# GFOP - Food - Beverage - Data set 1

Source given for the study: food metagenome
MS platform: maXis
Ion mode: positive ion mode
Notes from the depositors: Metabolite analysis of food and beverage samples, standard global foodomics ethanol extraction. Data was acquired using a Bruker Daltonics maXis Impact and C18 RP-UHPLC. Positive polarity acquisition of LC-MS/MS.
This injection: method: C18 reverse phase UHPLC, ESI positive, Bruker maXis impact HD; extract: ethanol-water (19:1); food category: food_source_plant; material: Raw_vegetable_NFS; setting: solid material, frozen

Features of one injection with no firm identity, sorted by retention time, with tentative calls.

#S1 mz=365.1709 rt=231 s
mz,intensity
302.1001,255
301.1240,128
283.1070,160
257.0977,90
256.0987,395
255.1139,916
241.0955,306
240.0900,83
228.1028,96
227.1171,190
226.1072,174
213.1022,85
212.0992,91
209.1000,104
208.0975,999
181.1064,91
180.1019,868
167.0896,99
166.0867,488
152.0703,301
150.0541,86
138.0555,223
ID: Best ion formula, uncertain: C18H25N2O6+.
Annotated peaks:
302.1001 C16H16NO5+ loss of C2H9NO
283.1070 C16H15N2O3+ loss of C2H10O3
255.1139 C15H15N2O2+ loss of C3H10O4
241.0955 C11H15NO5+•
228.1028 C14H14NO2+ loss of C4H11NO4
227.1171 C14H15N2O+ loss of C4H10O5
226.1072 C11H16NO4+ loss of C7H9NO2
213.1022 C13H13N2O+ loss of C5H12O5
208.0975 C11H14NO3+ loss of C7H11NO3
180.1019 C10H14NO2+ loss of C8H11NO4
166.0867 C9H12NO2+ loss of C9H13NO4
152.0703 C8H10NO2+
150.0541 C8H8NO2+
138.0555 C7H8NO2+

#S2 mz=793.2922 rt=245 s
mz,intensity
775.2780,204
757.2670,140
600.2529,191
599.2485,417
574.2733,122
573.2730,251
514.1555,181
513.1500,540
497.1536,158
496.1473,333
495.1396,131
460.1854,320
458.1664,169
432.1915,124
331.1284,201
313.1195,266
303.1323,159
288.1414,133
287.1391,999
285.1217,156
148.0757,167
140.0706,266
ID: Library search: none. No confident formula. Neutral losses: H2O to 775.2780, 2 H2O to 757.2670. By mass alone: 140.0706 C7H10NO2+.

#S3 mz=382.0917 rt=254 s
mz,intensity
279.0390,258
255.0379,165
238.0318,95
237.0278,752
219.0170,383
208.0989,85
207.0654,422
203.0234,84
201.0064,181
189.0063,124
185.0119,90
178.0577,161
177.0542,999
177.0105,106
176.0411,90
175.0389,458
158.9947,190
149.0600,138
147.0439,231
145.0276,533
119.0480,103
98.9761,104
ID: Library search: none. Ranked ion formulas (unconfirmed): C12H20N3O9S+, score 0.17.

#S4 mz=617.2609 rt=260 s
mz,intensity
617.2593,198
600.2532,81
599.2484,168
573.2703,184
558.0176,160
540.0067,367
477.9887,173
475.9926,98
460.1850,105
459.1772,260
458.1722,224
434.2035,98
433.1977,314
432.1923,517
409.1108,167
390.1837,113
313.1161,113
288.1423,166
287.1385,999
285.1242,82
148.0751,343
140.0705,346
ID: C33H37N4O8+; most likely C33H36N4O8 as [M+H]+. No structure assigned. Class: Tetrapyrroles and derivatives.
Annotated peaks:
617.2593 precursor
599.2484 C33H35N4O7+ loss of H2O
573.2703 C32H37N4O6+ loss of CO2
460.1850 C26H26N3O5+ loss of C7H11NO3
432.1923 C25H26N3O4+ loss of C8H11NO4
390.1837 C28H24NO+
313.1161 C17H17N2O4+
287.1385 C16H19N2O3+
285.1242 C16H17N2O3+
148.0751 C9H10NO+
140.0705 C7H10NO2+

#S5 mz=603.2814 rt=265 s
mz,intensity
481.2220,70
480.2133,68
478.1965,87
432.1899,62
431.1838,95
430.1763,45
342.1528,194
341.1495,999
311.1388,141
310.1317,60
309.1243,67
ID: Best ion formula, uncertain: C33H39N4O7+.
Annotated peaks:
478.1965 C26H28N3O6+ loss of C7H11NO
432.1899 C25H26N3O4+ loss of C8H13NO3
431.1838 C27H27O5+ loss of C6H12N4O2
430.1763 C25H24N3O4+ loss of C8H15NO3
341.1495 C19H21N2O4+
311.1388 C18H19N2O3+
310.1317 C21H16N3+
309.1243 C18H17N2O3+

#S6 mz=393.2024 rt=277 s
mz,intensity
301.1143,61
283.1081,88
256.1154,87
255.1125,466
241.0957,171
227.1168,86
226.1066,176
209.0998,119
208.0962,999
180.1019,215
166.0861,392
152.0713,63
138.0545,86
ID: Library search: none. No confident formula. By mass alone: 152.0713 C8H10NO2+.

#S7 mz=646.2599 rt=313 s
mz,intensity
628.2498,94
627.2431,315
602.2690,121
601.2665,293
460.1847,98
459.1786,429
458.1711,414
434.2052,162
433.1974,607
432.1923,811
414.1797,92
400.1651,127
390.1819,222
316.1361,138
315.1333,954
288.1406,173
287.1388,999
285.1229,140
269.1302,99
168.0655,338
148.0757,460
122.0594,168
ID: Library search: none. Ranked ion formulas (unconfirmed): C31H40N3O12+, score 0.25. By mass alone: 168.0655 C8H10NO3+.

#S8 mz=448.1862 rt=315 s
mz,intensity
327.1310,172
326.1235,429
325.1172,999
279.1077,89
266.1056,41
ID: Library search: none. Ranked ion formulas (unconfirmed): C16H34NO11S+, score 0.17.

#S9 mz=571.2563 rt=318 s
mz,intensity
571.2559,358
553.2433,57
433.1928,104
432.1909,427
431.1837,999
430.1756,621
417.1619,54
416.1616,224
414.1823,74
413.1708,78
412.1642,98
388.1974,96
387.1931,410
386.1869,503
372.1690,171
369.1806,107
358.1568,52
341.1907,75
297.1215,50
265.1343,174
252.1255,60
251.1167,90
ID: Best ion formula, uncertain: C32H35N4O6+. Class: Tetrapyrroles and derivatives.
Annotated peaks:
571.2559 precursor
553.2433 C32H33N4O5+ loss of H2O
432.1909 C25H26N3O4+ loss of C7H9NO2
431.1837 C27H27O5+ loss of C5H8N4O
430.1756 C25H24N3O4+ loss of C7H11NO2
413.1708 C22H25N2O6+ loss of C10H10N2
412.1642 C25H22N3O3+ loss of C7H13NO3
386.1869 C24H24N3O2+ loss of C8H11NO4
372.1690 C23H22N3O2+ loss of C9H13NO4
369.1806 C21H25N2O4+
358.1568 C27H20N+
341.1907 C25H25O+
297.1215 C17H17N2O3+
265.1343 C17H17N2O+
251.1167 C16H15N2O+

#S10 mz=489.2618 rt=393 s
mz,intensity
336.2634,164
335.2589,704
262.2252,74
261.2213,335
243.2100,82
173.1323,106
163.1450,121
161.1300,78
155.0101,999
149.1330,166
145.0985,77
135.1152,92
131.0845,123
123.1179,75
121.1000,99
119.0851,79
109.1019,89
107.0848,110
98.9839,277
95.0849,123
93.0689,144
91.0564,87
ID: Best ion formula, uncertain: C24H42O8P+. Class: Glycerophospholipids.
Annotated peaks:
335.2589 C21H35O3+ loss of C3H7O5P
261.2213 C18H29O+
243.2100 C18H27+
173.1323 C13H17+
155.0101 C3H8O5P+
149.1330 C11H17+
131.0845 C10H11+
121.1000 C9H13+
119.0851 C9H11+
109.1019 C8H13+
107.0848 C8H11+
98.9839 H4O4P+
95.0849 C7H11+
93.0689 C7H9+

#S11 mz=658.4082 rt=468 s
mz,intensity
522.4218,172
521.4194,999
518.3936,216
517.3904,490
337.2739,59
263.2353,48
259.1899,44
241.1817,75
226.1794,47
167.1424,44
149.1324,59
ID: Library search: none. No confident formula. Neutral losses: C2H8NO4P to 517.3904. By mass alone: 149.1324 C11H17+.

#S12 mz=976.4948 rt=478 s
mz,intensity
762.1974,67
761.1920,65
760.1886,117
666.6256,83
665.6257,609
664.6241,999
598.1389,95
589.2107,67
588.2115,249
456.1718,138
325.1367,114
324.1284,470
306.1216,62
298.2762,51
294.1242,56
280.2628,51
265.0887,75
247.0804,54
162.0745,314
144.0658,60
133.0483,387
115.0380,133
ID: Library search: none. No confident formula. By mass alone: 144.0658 C6H10NO3+, 115.0380 C5H7O3+.

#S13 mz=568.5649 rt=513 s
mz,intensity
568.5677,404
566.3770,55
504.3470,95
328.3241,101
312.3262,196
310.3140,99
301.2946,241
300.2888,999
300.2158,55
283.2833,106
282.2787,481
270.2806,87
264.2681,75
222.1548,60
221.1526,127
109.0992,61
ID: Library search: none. Ranked ion formulas (unconfirmed): C36H74NO3+, score 0.50. If right, neutral C36H73NO3, [M+H]+. Assuming C36H74NO3+: peaks explained: 312.3262 C20H42NO+, 300.2888 C18H38NO2+, 282.2787 C18H36NO+, 264.2681 C18H34N+.

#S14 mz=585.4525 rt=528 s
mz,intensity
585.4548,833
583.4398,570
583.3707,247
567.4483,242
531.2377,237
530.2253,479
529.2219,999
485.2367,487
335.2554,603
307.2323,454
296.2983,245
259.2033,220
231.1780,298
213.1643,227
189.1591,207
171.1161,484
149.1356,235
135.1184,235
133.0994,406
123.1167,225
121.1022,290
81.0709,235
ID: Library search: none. No confident formula. By mass alone: 171.1161 C13H15+, 123.1167 C9H15+.

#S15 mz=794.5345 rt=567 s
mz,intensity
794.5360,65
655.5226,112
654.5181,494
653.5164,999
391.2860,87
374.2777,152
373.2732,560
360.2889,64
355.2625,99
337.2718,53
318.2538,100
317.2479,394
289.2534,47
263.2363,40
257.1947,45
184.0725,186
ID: Best ion formula, uncertain: C44H77NO9P+.
Annotated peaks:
794.5360 precursor
653.5164 C42H69O5+ loss of C2H8NO4P
373.2732 C24H37O3+
360.2889 C23H38NO2+
355.2625 C24H35O2+
337.2718 C21H37O3+
317.2479 C21H33O2+
289.2534 C20H33O+
263.2363 C18H31O+
184.0725 C5H15NO4P+

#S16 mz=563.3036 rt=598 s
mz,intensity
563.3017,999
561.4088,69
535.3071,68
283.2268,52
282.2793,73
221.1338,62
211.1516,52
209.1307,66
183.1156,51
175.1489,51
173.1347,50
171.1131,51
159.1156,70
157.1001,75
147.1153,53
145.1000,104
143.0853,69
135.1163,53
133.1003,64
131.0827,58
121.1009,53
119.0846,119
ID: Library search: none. No confident formula. Neutral losses: CO to 535.3071. By mass alone: 157.1001 C12H13+, 143.0853 C11H11+, 135.1163 C10H15+, 133.1003 C10H13+, 121.1009 C9H13+, 119.0846 C9H11+.

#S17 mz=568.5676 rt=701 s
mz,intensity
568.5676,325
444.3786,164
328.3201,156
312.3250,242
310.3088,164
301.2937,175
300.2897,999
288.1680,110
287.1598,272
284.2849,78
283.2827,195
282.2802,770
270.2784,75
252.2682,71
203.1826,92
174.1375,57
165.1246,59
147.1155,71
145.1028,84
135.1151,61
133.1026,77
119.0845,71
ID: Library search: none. Ranked ion formulas (unconfirmed): C36H74NO3+, score 0.68. If right, neutral C36H73NO3, [M+H]+. Assuming C36H74NO3+: fragment formulas: 328.3201 C20H42NO2+, 312.3250 C20H42NO+, 310.3088 C20H40NO+, 300.2897 C18H38NO2+, 282.2802 C18H36NO+, 270.2784 C17H36NO+, 252.2682 C17H34N+, 119.0845 C9H11+.

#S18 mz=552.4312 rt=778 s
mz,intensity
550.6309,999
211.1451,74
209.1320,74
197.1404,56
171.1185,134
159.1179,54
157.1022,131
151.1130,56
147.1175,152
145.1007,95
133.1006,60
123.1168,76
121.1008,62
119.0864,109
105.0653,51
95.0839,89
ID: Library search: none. No confident formula. By mass alone: 147.1175 C11H15+, 145.1007 C11H13+, 133.1006 C10H13+, 123.1168 C9H15+, 121.1008 C9H13+, 105.0653 C3H9N2O2+.

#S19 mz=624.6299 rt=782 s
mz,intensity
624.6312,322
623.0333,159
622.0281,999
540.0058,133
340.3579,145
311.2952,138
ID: Best ion formula, uncertain: C40H82NO3+. Some main peaks are unassigned, so the spectrum may be mixed.
